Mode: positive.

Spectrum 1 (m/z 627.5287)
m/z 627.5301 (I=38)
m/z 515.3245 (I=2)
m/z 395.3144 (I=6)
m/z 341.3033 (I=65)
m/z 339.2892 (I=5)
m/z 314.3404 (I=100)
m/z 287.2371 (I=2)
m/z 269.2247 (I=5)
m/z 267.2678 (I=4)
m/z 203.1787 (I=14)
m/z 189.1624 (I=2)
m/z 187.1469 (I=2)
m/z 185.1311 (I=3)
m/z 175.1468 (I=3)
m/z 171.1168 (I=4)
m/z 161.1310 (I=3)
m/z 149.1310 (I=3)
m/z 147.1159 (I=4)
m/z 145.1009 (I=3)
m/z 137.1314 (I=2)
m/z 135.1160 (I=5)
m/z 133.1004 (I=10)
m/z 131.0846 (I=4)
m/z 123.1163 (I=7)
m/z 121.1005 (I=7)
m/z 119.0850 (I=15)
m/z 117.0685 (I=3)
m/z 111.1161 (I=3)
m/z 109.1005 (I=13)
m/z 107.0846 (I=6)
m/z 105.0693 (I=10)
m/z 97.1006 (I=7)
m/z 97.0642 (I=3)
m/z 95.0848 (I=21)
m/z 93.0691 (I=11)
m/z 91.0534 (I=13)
Ion formula C41H71O4+; adduct and structure open. Likely class: Glycerolipids. It comes off at 46.5 min.
Peak formulas, by exact mass: 91.0534: C7H7+ | 93.0691: C7H9+ | 95.0848: C7H11+ | 97.1006: C7H13+ | 105.0693: C8H9+ | 107.0846: C8H11+ | 109.1005: C8H13+ | 119.0850: C9H11+ | 121.1005: C9H13+ | 123.1163: C9H15+ | 131.0846: C10H11+ | 133.1004: C10H13+ | 135.1160: C10H15+ | 203.1787: C15H23+ | 267.2678: C18H35O+ | 269.2247: C20H29+ | 339.2892: C21H39O3+ | 341.3033: C21H41O3+ | 395.3144: C24H43O4+ | 627.5301: precursor

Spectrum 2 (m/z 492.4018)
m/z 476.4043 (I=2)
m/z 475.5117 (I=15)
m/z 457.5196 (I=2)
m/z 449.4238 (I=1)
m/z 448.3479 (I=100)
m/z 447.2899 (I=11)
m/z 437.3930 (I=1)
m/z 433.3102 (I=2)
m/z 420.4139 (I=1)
Ion formula probably C30H54NO4+. This scan alone may not settle the call. Much of the strong signal is not assigned to this ion. It comes off at 46.7 min.

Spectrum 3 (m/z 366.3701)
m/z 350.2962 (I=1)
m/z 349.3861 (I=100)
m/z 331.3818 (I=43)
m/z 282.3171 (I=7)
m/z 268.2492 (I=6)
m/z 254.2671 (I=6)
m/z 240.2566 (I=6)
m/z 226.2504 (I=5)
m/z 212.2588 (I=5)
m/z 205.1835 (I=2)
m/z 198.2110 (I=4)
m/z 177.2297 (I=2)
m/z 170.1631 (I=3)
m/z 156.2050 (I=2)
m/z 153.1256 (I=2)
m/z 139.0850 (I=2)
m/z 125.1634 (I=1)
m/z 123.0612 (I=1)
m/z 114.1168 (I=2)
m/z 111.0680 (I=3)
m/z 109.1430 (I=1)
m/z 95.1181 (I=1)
Ion formula C24H48NO+; adduct and structure open. This scan alone may not settle the call. Much of the strong signal is not assigned to this ion. It comes off at 46.8 min.

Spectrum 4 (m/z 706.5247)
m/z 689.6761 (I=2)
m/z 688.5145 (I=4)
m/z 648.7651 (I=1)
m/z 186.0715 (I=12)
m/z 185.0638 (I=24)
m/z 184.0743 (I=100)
Candidate ion formulas, none certain: C38H78NO6P2+ (89% of fragment height). Top candidate: [M+H]+ of C38H77NO6P2. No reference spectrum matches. It comes off at 46.8 min.

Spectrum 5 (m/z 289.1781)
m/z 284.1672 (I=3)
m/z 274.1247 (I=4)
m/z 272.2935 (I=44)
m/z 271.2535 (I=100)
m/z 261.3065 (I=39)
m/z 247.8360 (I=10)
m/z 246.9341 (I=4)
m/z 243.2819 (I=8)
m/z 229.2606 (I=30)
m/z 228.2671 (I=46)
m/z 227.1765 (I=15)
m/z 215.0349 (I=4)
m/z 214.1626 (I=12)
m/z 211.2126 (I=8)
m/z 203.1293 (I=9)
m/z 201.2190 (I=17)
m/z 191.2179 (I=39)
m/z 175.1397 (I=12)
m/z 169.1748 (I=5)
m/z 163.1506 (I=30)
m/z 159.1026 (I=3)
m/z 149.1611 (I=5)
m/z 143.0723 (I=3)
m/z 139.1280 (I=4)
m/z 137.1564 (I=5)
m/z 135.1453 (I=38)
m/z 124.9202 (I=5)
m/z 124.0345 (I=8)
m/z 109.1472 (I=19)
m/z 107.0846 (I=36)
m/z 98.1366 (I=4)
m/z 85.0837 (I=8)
Ion formula C18H25O3+; adduct and structure open. This scan alone may not settle the call. Much of the strong signal is not assigned to this ion. It comes off at 46.9 min.

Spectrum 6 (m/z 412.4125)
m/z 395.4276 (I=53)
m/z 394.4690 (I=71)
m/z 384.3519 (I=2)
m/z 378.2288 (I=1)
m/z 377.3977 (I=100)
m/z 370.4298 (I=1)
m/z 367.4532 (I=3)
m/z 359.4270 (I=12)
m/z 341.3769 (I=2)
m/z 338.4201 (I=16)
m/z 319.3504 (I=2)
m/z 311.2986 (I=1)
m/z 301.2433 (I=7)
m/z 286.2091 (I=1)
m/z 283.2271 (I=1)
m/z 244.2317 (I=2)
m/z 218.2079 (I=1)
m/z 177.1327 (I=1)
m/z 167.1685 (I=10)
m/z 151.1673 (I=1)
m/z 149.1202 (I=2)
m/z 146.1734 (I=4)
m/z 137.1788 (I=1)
Ion formula probably C26H54NO2+. Much of the strong signal is not assigned to this ion. It comes off at 47.1 min.

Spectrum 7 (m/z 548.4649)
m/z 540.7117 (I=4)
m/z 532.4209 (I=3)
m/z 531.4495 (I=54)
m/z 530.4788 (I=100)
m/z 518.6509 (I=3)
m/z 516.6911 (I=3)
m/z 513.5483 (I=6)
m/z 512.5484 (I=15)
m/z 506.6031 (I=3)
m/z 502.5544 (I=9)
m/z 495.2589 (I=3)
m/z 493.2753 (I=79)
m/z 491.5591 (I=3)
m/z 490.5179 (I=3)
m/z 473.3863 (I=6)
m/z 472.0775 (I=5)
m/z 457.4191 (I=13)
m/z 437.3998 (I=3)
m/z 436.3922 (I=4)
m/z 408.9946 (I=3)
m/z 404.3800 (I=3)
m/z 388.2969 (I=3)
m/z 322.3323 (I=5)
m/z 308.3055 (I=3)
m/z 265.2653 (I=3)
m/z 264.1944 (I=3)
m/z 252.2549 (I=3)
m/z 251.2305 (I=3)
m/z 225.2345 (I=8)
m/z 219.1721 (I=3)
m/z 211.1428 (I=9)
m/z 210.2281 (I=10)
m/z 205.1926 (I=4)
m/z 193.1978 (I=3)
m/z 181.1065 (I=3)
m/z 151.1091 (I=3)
Ion formula probably C34H62NO4+. This scan alone may not settle the call. Much of the strong signal is not assigned to this ion. It comes off at 47.2 min.

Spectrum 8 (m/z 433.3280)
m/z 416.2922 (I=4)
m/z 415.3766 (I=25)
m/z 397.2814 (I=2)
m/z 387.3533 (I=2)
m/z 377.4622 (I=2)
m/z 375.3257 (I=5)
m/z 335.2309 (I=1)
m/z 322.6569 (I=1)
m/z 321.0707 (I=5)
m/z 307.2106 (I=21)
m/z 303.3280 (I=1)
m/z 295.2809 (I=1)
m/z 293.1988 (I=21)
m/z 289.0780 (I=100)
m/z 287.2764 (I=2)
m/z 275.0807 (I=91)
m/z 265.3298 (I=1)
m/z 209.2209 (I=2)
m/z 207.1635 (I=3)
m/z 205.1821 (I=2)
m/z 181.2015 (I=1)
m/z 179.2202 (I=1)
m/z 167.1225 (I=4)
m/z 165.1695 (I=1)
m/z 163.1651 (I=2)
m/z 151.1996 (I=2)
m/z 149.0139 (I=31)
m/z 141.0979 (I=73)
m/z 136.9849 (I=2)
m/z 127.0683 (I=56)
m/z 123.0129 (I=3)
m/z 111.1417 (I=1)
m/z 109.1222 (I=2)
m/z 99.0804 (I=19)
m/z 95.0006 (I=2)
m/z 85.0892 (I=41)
Ion formula probably C27H45O4+. This scan alone may not settle the call. Much of the strong signal is not assigned to this ion. It comes off at 47.3 min.

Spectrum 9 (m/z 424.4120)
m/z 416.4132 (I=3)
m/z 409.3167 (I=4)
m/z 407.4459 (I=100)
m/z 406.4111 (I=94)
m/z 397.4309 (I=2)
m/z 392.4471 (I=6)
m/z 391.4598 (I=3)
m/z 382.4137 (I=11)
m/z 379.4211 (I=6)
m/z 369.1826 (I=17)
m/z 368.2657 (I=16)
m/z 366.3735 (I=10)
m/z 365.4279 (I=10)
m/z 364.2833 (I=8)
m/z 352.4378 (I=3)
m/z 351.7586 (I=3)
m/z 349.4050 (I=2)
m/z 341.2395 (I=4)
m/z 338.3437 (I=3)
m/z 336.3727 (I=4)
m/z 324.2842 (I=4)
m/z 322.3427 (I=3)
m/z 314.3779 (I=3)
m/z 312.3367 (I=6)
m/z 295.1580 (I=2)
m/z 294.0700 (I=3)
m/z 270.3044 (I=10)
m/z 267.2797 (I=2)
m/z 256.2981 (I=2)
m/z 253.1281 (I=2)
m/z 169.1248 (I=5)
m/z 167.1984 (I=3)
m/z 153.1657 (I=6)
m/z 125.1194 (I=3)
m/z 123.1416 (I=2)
Ion formula probably C27H54NO2+. This scan alone may not settle the call. Much of the strong signal is not assigned to this ion. It comes off at 47.4 min.

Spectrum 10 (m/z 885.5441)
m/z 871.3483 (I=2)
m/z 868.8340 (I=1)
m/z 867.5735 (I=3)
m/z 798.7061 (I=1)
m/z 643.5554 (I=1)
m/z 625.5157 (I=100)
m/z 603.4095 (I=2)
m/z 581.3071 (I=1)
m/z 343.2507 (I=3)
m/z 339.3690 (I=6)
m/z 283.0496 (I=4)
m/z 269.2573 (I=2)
Likely formula C47H81O13P ([M+H]+, ion C47H82O13P+). Likely class: Glycerophospholipids. This scan alone may not settle the call. It comes off at 47.5 min.
Peak formulas, by exact mass: 283.0496: C16H12O3P+

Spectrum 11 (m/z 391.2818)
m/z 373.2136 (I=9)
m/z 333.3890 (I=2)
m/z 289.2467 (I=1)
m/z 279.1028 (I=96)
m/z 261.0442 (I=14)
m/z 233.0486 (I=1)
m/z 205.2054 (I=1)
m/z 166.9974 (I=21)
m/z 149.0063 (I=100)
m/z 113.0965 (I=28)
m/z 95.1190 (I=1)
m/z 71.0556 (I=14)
Ion formula probably C24H39O4+. This scan alone may not settle the call. Much of the strong signal is not assigned to this ion. It comes off at 47.6 min.

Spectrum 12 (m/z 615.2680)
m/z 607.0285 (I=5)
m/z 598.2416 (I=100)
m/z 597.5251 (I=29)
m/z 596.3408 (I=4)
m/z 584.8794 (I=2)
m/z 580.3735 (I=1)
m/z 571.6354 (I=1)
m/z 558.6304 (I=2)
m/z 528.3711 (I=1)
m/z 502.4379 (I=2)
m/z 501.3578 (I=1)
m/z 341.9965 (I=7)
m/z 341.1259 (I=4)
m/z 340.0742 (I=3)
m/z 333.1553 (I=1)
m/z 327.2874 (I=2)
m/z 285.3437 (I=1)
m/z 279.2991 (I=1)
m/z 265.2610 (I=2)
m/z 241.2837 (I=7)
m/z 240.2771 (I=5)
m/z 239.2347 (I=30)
Losses from the precursor: NH3 to 598.2416. Candidate ion formulas, none certain: C23H43N4O15+ (38% of fragment height). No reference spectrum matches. It comes off at 47.7 min.

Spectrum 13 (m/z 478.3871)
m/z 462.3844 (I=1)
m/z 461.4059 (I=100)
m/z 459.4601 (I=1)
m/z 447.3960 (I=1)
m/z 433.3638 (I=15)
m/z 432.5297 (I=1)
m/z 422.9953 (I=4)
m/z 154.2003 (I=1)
Ion formula probably C29H52NO4+. Much of the strong signal is not assigned to this ion. It comes off at 47.7 min.

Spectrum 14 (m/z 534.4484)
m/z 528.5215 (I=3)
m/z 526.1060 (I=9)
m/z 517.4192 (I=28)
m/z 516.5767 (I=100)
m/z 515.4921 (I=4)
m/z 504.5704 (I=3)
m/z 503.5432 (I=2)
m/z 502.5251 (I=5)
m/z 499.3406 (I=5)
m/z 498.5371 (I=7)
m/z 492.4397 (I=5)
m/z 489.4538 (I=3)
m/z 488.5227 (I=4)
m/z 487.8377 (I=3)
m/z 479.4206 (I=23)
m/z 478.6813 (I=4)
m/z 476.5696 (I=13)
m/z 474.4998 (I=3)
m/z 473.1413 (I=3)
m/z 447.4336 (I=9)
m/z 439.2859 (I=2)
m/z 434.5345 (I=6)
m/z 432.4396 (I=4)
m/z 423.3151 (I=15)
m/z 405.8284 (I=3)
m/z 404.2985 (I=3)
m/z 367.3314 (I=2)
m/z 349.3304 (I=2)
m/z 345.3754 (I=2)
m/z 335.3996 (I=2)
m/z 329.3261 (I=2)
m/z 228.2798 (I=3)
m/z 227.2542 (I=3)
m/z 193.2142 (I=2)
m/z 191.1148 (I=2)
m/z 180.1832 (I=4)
Ion formula probably C33H60NO4+. It comes off at 47.9 min.

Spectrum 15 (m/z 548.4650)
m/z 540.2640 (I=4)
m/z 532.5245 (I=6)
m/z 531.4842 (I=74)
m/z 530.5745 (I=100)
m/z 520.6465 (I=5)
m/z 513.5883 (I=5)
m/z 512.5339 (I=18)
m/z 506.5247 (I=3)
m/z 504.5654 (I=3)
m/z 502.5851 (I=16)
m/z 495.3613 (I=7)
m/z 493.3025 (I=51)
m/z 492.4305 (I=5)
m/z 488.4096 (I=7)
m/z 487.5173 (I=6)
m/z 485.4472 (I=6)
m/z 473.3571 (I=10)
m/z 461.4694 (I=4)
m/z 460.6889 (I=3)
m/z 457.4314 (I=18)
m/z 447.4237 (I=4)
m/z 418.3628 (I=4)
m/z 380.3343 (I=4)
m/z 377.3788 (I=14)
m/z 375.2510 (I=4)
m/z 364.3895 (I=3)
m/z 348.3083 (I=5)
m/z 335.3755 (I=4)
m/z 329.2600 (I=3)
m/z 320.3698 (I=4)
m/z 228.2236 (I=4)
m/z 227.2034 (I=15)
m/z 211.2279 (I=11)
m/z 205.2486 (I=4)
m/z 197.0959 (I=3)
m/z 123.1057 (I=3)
Ion formula probably C34H62NO4+. This scan alone may not settle the call. Much of the strong signal is not assigned to this ion. It comes off at 48.2 min.

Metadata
Organism or sample type: Homo sapiens
Mass spectrometer: LTQ Orbitrap Velos
Run details: treatment: icMERS-CoV infection; material: primary human microvascular endothelial cells; extract: MPLEx chloroform phase (lipids); time: 12 h; method: lipidomics, positive mode, HSS T3 column, LTQ Orbitrap Velos
Dataset: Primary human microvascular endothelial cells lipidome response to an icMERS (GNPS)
Tags: omics, lipidomics, MERS-CoV
